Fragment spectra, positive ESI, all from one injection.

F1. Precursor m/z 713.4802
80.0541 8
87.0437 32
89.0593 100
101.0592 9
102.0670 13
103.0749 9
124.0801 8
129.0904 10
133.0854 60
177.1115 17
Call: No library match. Formula candidates: C39H69O11+ (score 0.66, explains 81%). If right, neutral C39H68O11, [M+H]+. If C39H69O11+: assigned ions: 129.0904 C7H13O2+, 103.0749 C5H11O2+, 101.0592 C5H9O2+, 87.0437 C4H7O2+. RT = 33.6 min

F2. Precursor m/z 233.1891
59.0489 4 C3H7O+
145.1007 6 C11H13+ loss of C5H12O
173.0806 4
173.1314 4 C13H17+ loss of C3H8O
175.1110 4 C12H15O+ loss of C4H10
205.0739 5
210.9498 4
215.1422 9
217.1064 8
233.1893 100 precursor
Call: Best ion formula, uncertain: C16H25O+. This spectrum alone may not be enough to confirm it. RT = 33.6 min

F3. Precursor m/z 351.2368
57.0697 30 C4H9+
71.0853 30 C5H11+
85.1008 22 C6H13+
87.0437 44 C4H7O2+
89.0593 56 C4H9O2+
101.0593 83 C5H9O2+
133.0854 19 C6H13O3+
151.0960 33 C6H15O4+
227.1999 100 C14H27O2+
228.2033 24
Call: Ion C17H35O7+, likely [M+H]+ of C17H34O7; structure open. RT = 33.6 min

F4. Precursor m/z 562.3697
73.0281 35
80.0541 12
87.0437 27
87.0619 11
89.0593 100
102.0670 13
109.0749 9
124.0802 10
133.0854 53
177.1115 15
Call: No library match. Formula candidates: C25H57NO10P+ (score 0.72, explains 76%). If C25H57NO10P+: fragments: 177.1115 C8H17O4+, 133.0854 C6H13O3+, 89.0593 C4H9O2+, 87.0437 C4H7O2+, 73.0281 C3H5O2+. RT = 33.6 min

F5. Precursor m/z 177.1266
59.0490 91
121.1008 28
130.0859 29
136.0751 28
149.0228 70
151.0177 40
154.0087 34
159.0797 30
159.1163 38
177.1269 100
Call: Ion C12H17O+, likely [M+H]+ of C12H16O; structure open. RT = 33.6 min

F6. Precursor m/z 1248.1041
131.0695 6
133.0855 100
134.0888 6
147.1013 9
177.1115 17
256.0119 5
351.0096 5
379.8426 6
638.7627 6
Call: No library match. No confident formula. Small ions: 147.1013 C7H15O3+, 133.0855 C6H13O3+, 131.0695 C6H11O3+. RT = 33.6 min

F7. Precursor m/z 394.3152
57.0697 20 C4H9+
59.0490 14 C3H7O+
71.0853 20 C5H11+
74.0962 16
85.1008 12 C6H13+
87.0437 45 C4H7O2+
89.0593 43 C4H9O2+
133.0855 27 C6H13O3+
195.1220 34 C8H19O5+
227.1998 100
Call: Ion C20H44NO6+, likely [M+NH4]+ of C20H40O6; structure open. RT = 33.6 min.
Chance of each structure for C20H40O6 [M+NH4]+: 2-[2-[2-(2-hydroxyethoxy)ethoxy]ethoxy]ethyl dodecanoate, CCCCCCCCCCCC(=O)OCCOCCOCCOCCO, p=0.27 | something else, p=0.73

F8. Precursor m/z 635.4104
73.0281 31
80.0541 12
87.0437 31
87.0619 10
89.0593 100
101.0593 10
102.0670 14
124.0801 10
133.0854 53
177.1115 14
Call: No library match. Formula candidates: C34H60NaO9+ (score 0.17, explains 77%); C31H64KO10+ (score 0.12, explains 77%). Small ions: 133.0854 C6H13O3+, 101.0593 C5H9O2+, 89.0593 C4H9O2+, 87.0437 C4H7O2+, 73.0281 C3H5O2+. RT = 33.6 min

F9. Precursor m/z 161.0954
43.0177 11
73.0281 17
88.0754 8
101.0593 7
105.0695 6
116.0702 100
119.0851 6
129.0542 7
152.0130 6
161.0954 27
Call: Composition C11H13O+; not identified further. This ion alone may not settle the call. Some main peaks are unassigned, so the spectrum may be mixed. RT = 33.6 min

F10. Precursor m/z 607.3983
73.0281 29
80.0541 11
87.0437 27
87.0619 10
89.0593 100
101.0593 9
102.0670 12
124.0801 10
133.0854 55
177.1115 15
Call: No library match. No confident formula. Small ions: 133.0854 C6H13O3+, 101.0593 C5H9O2+, 89.0593 C4H9O2+, 87.0437 C4H7O2+, 73.0281 C3H5O2+. RT = 33.6 min

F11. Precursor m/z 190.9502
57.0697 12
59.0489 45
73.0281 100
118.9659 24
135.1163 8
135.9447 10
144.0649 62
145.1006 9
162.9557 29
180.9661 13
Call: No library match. No confident formula. Neutral losses: CO to 162.9557. RT = 33.7 min

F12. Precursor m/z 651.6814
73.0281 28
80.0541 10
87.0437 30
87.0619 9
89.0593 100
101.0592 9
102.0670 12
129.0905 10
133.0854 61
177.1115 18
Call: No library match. No confident formula. Small ions: 133.0854 C6H13O3+, 129.0905 C7H13O2+, 101.0592 C5H9O2+, 89.0593 C4H9O2+, 87.0437 C4H7O2+, 73.0281 C3H5O2+. RT = 33.7 min

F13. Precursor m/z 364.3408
57.0697 33 C4H9+
59.0489 13 C3H7O+
71.0853 26 C5H11+
74.0962 33
85.1008 20 C6H13+
87.0437 34 C4H7O2+
89.0593 100
107.0698 7 C4H11O3+
133.0854 33
151.0960 46 C6H15O4+
Call: Best ion formula, uncertain: C20H46NO4+. RT = 33.7 min

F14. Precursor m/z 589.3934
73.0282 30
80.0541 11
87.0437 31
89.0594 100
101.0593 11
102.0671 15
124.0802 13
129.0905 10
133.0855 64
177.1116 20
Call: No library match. Formula candidates: C31H57O10+ (score 0.24, explains 80%). Small ions: 133.0855 C6H13O3+, 129.0905 C7H13O2+, 101.0593 C5H9O2+, 89.0594 C4H9O2+, 87.0437 C4H7O2+, 73.0282 C3H5O2+. RT = 33.7 min

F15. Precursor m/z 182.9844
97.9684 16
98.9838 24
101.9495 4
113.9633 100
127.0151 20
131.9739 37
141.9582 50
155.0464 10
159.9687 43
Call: Probably not a sample metabolite as such: iron adduct ion, FeC5H7N2O2+. RT = 33.7 min

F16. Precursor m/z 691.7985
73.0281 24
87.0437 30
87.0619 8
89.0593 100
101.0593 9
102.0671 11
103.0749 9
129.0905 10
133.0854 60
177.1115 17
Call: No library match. No confident formula. Small ions: 133.0854 C6H13O3+, 129.0905 C7H13O2+, 103.0749 C5H11O2+, 101.0593 C5H9O2+, 89.0593 C4H9O2+, 87.0437 C4H7O2+, 73.0281 C3H5O2+. RT = 33.7 min

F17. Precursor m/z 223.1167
59.0489 15 C3H7O+
73.0281 100 C3H5O2+
73.0645 39 C4H9O+
89.0593 60 C4H9O2+
133.0854 18 C6H13O3+ loss of C3H6O3
147.9813 11
156.9819 8
195.1222 7 C8H19O5+ loss of CO
200.9716 14
207.0315 10
Call: Tentatively 2-[2-[2-(2-hydroxyethoxy)ethoxy]ethoxy]ethyl formate, O=COCCOCCOCCOCCO (C9H18O6, [M+H]+). RT = 33.8 min.
Chance of each structure for C9H18O6 [M+H]+: 2-[2-[2-(2-hydroxyethoxy)ethoxy]ethoxy]ethyl formate, O=COCCOCCOCCOCCO, p=0.50 | something else, p=0.50

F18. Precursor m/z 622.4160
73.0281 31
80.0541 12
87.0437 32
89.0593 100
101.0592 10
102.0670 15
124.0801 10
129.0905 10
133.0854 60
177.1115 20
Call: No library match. No confident formula. Small ions: 133.0854 C6H13O3+, 129.0905 C7H13O2+, 101.0592 C5H9O2+, 89.0593 C4H9O2+, 87.0437 C4H7O2+, 73.0281 C3H5O2+. RT = 33.8 min

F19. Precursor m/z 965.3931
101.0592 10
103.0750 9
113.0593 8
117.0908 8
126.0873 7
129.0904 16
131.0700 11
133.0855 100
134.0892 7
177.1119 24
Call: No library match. No confident formula. Small ions: 133.0855 C6H13O3+, 131.0700 C6H11O3+, 129.0904 C7H13O2+, 117.0908 C6H13O2+, 113.0593 C6H9O2+, 103.0750 C5H11O2+, 101.0592 C5H9O2+. RT = 33.8 min

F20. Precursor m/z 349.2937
57.0697 23 C4H9+
71.0852 24 C5H11+
85.1008 16 C6H13+
87.0437 28 C4H7O2+
89.0593 38
101.0593 37 C5H9O2+
133.0854 14
151.0960 33 C6H15O4+
227.1998 100
228.2032 7
Call: Best ion formula, uncertain: C19H41O5+. Class: Organooxygen compounds. RT = 33.8 min

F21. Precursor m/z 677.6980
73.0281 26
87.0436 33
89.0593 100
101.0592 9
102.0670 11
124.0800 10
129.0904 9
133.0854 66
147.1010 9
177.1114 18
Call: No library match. No confident formula. Small ions: 147.1010 C7H15O3+, 133.0854 C6H13O3+, 129.0904 C7H13O2+, 101.0592 C5H9O2+, 89.0593 C4H9O2+, 87.0436 C4H7O2+, 73.0281 C3H5O2+. RT = 33.8 min

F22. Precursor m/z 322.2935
57.0697 57 C4H9+
59.0489 19 C3H7O+
71.0853 43 C5H11+
73.0281 25 C3H5O2+
85.1008 42 C6H13+
89.0593 100
133.0855 31
151.0960 67 C6H15O4+
171.1374 24 C10H19O2+
199.1687 58
Call: [M+NH4]+ of C17H36O4; a weak lead is 2-[2-(2-undecoxyethoxy)ethoxy]ethanol, CCCCCCCCCCCOCCOCCOCCO or something close to it. Class: Organooxygen compounds. RT = 33.8 min

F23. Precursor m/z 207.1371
57.0332 5 C3H5O+
59.0489 21 C3H7O+
73.0644 100 C4H9O+
130.9658 15
131.9498 7
Call: Best ion formula, uncertain: C13H19O2+. RT = 33.8 min

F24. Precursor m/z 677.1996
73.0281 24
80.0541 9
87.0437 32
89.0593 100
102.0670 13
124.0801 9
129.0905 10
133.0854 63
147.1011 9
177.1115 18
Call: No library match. Formula candidates: C39H33O11+ (score 0.52, explains 81%). If right, neutral C39H32O11, [M+H]+. If C39H33O11+: peaks explained: 147.1011 C7H15O3+, 129.0905 C7H13O2+, 87.0437 C4H7O2+, 73.0281 C3H5O2+. RT = 33.8 min

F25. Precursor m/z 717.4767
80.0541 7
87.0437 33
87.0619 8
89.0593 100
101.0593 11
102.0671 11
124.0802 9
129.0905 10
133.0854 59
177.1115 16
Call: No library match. Formula candidates: C38H69O12+ (score 0.30, explains 78%). Small ions: 133.0854 C6H13O3+, 129.0905 C7H13O2+, 101.0593 C5H9O2+, 89.0593 C4H9O2+, 87.0437 C4H7O2+. RT = 33.9 min

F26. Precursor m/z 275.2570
57.0697 73 C4H9+
59.0489 9 C3H7O+
71.0853 57 C5H11+
85.1008 35 C6H13+
89.0593 100
107.0698 67 C4H11O3+
Call: [M+H]+ of C16H34O3; probably 2-(2-dodecoxyethoxy)ethanol, CCCCCCCCCCCCOCCOCCO or a near isomer. Class: Organooxygen compounds. RT = 33.9 min.
Chance of each structure for C16H34O3 [M+H]+: 2-(2-dodecoxyethoxy)ethanol, CCCCCCCCCCCCOCCOCCO, p=0.77 | something else, p=0.23

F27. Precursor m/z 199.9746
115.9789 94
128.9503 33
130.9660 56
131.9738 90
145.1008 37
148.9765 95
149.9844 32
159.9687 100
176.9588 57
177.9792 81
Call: Reads as inorganic or metal-containing ion. RT = 33.9 min

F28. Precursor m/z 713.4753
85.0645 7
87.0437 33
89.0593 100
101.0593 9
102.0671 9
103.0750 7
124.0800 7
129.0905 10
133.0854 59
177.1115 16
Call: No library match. No confident formula. Small ions: 133.0854 C6H13O3+, 129.0905 C7H13O2+, 103.0750 C5H11O2+, 101.0593 C5H9O2+, 89.0593 C4H9O2+, 87.0437 C4H7O2+, 85.0645 C5H9O+. RT = 33.9 min

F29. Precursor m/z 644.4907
73.0281 26 C3H5O2+
80.0541 10
85.0644 10 C5H9O+
87.0437 33 C4H7O2+
89.0593 100 C4H9O2+
102.0670 12
117.0905 12 C6H13O2+
124.0802 12
133.0854 58 C6H13O3+
177.1115 18 C8H17O4+
Call: Best ion formula, uncertain: C32H70NO11+. RT = 33.9 min

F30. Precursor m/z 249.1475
57.0696 40 C4H9+
59.0489 91 C3H7O+
101.0594 28 C5H9O2+
115.0749 56 C6H11O2+
161.0954 69 C11H13O+ loss of C4H8O2
193.1219 36 C12H17O2+ loss of C3H4O
221.0461 83
226.9221 100
231.1369 38 C15H19O2+ loss of H2O
249.1473 58 precursor
Call: Ion C15H21O3+, likely [M+H]+ of C15H20O3; structure open. RT = 33.9 min

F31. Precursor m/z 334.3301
57.0697 49 C4H9+
59.0489 10 C3H7O+
71.0852 48 C5H11+
85.1008 39 C6H13+
87.0437 21 C4H7O2+
89.0593 100
133.0854 30
151.0959 12
227.1998 48
228.2032 21
Call: Ion C19H44NO3+, likely [M+NH4]+ of C19H40O3; structure open. RT = 33.9 min.
Chance of each structure for C19H40O3 [M+NH4]+: 2-(2-pentadecoxyethoxy)ethanol, CCCCCCCCCCCCCCCOCCOCCO, p=0.46 | something else, p=0.54

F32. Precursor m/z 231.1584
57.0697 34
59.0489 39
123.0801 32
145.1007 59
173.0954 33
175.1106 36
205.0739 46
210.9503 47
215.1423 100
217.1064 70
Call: Best ion formula, uncertain: C12H23O4+. RT = 33.9 min

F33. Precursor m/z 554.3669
59.0489 23 C3H7O+
73.0281 41 C3H5O2+
80.0541 14
87.0437 29 C4H7O2+
87.0619 12
89.0593 100
102.0671 18
124.0802 10
133.0854 56
177.1116 16
Call: Best ion formula, uncertain: C30H52NO8+. RT = 34.0 min

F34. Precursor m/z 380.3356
57.0697 27 C4H9+
59.0489 17 C3H7O+
71.0853 25 C5H11+
85.1008 24 C6H13+
89.0594 100
101.0593 27 C5H9O2+
133.0854 57
177.1116 11
195.1220 42 C8H19O5+
335.2780 13 C18H39O5+ loss of C2H7N
Call: [M+NH4]+ of C20H42O5; probably 3,6,9,12-Tetraoxatetracosan-1-ol, CCCCCCCCCCCCOCCOCCOCCOCCO or a near isomer. Class: Organooxygen compounds. RT = 34.0 min.
Chance of each structure for C20H42O5 [M+NH4]+: 3,6,9,12-Tetraoxatetracosan-1-ol, CCCCCCCCCCCCOCCOCCOCCOCCO, p=0.77 | 2-[2-[2-[2-(5-methylundecoxy)ethoxy]ethoxy]ethoxy]ethanol, CCCCCCC(C)CCCCOCCOCCOCCOCCO, p=0.05 | something else, p=0.18

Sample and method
Sample origin: Archangium primigenium
Instrument: Orbitrap Fusion
Method: Orbitrap Fusion
Data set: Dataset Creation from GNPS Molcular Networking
